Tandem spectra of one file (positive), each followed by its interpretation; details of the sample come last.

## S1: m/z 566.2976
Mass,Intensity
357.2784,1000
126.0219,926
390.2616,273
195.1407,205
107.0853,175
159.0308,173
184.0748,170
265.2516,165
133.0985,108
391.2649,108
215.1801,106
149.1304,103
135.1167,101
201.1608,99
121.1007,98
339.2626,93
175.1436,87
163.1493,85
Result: Fragments with one fitting formula: 163.1493 C12H19+, 135.1167 C10H15+, 121.1007 C9H13+, 107.0853 C8H11+. Formula: undetermined. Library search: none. Elutes at 313 s.

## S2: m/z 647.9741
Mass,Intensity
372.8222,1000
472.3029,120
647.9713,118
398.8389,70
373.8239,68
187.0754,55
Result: Reads as inorganic or metal-containing ion. (p = 0.80). Elutes at 288 s.

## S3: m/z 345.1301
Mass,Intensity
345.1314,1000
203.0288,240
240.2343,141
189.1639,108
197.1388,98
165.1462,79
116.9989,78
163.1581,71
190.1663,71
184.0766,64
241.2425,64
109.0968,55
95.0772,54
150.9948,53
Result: The ion is C17H22NaO6+. Another ion of the same compound would help confirm this. Elutes at 314 s.

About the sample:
Sample origin: Homo sapiens
MS platform: maXis
Material: plasma
Data set: S aureus infection biomarkers
